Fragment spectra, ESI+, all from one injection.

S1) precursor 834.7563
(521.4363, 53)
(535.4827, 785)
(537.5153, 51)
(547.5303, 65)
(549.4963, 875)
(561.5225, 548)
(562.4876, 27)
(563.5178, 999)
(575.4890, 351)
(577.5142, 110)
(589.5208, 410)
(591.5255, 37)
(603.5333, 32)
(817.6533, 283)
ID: Ion formula probably C52H100NO6+. It comes off at 1655 s.

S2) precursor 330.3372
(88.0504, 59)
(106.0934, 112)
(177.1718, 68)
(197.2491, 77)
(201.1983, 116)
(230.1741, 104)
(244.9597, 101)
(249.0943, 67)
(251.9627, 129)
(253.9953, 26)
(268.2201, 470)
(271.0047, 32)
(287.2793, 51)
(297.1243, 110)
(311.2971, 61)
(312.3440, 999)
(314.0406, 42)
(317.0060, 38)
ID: Ion formula probably C20H44NO2+. Much of the strong signal is not assigned to this ion. It comes off at 1661 s.

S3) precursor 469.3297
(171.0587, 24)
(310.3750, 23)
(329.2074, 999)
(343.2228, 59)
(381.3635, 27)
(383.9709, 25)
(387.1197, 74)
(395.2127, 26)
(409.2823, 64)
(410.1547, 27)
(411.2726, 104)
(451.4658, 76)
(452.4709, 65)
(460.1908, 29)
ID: Ion formula probably C28H46NaO4+. A better scan would help confirm this. It comes off at 1655 s.

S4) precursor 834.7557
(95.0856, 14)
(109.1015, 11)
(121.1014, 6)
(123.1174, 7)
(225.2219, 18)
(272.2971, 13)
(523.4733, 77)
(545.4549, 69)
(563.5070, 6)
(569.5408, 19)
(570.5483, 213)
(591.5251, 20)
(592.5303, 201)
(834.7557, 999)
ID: Ion formula probably C52H100NO6+. A better scan would help confirm this. It comes off at 1674 s.
Annotated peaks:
95.0856 = C7H11+
109.1015 = C8H13+
225.2219 = C15H29O+
523.4733 = C33H63O4+
570.5483 = C35H72NO4+
592.5303 = C37H70NO4+
834.7557 = C52H100NO6+ precursor

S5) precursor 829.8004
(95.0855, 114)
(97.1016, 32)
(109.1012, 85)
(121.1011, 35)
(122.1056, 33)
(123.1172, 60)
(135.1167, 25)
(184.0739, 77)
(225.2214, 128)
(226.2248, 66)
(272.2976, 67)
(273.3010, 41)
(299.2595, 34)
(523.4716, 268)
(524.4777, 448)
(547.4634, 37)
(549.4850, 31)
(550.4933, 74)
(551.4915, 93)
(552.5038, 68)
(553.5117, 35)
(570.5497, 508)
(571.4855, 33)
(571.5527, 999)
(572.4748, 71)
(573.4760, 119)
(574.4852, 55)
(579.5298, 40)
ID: By mass alone: 123.1172 C9H15+, 109.1012 C8H13+, 95.0855 C7H11+. It comes off at 1673 s.

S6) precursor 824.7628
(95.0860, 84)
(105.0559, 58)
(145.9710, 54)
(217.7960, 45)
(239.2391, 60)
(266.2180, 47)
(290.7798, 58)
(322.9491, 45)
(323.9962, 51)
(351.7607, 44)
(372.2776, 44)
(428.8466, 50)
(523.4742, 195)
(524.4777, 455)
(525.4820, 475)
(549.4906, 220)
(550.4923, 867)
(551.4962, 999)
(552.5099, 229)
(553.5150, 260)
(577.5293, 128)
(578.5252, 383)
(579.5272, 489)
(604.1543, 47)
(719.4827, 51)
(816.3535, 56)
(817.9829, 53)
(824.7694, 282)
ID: Ion formula probably C51H100NO6+. What was isolated is the M+2 isotope of that ion. It comes off at 1670 s.

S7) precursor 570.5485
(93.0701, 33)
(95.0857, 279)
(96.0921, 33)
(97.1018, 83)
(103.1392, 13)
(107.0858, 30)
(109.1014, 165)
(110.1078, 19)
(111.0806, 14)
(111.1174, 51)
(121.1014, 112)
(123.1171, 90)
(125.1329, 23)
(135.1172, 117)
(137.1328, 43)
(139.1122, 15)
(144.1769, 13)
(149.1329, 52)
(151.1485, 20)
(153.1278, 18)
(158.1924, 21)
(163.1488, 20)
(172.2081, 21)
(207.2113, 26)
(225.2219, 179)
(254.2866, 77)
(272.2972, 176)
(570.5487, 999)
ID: By mass alone: 163.1488 C12H19+, 153.1278 C10H17O+, 151.1485 C11H19+, 149.1329 C11H17+, 139.1122 C9H15O+, 137.1328 C10H17+, 135.1172 C10H15+, 125.1329 C9H17+, 123.1171 C9H15+, 121.1014 C9H13+, 111.1174 C8H15+, 109.1014 C8H13+, 107.0858 C8H11+, 97.1018 C7H13+, 95.0857 C7H11+, 93.0701 C7H9+. It comes off at 1668 s.

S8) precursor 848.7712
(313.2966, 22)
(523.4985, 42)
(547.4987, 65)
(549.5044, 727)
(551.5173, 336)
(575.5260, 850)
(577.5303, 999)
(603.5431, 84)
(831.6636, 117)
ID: Composition C53H102NO6+; not identified further. A better scan would help confirm this. It comes off at 1676 s.

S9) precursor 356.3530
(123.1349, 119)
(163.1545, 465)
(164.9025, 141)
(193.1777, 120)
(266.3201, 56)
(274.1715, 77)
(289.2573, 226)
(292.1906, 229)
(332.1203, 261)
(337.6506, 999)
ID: Ion formula probably C22H46NO2+. It comes off at 1659 s.

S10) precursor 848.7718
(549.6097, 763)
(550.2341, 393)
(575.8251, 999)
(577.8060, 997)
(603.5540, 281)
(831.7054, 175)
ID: Ion formula probably C53H102NO6+. Much of the strong signal is not assigned to this ion. It comes off at 1667 s.

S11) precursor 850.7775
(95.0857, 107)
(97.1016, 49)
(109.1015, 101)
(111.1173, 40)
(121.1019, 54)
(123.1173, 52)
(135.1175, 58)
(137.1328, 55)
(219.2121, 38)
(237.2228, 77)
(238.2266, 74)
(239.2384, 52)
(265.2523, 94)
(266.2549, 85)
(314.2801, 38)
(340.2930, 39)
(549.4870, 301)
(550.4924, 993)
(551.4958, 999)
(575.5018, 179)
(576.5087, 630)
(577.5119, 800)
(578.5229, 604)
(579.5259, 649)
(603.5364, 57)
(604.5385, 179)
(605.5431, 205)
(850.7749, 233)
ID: Composition C53H102NO6+; not identified further. What was isolated is the M+2 isotope of that ion. It comes off at 1670 s.

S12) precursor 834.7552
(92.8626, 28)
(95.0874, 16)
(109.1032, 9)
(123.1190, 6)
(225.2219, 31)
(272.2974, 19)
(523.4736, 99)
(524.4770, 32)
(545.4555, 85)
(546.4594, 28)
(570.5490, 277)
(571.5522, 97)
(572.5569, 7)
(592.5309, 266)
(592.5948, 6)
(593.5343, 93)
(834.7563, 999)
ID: Ion formula probably C52H100NO6+. A better scan would help confirm this. It comes off at 1665 s.
Annotated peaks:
225.2219 = C15H29O+
523.4736 = C33H63O4+
570.5490 = C35H72NO4+
592.5309 = C37H70NO4+
834.7563 = C52H100NO6+ precursor

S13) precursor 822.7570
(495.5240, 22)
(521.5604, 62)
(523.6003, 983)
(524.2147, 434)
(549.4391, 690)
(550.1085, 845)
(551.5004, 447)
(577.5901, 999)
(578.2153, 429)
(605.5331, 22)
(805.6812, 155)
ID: Ion formula probably C51H100NO6+. Much of the strong signal is not assigned to this ion. It comes off at 1667 s.

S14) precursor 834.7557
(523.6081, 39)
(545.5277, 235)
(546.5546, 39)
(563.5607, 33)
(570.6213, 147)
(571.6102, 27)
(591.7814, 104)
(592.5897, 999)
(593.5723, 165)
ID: Ion formula probably C52H100NO6+. A better scan would help confirm this. It comes off at 1674 s.

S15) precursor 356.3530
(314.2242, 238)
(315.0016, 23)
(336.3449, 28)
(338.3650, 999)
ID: Composition C22H46NO2+; not identified further. Much of the strong signal is not assigned to this ion. It comes off at 1668 s.

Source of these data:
Organism: Homo sapiens
MS platform: LTQ Orbitrap Velos
Sample metadata: time: 48 h; material: cells; treatment: viral protein NSP5 C145A mutant plasmid; strain: HEK293T
Data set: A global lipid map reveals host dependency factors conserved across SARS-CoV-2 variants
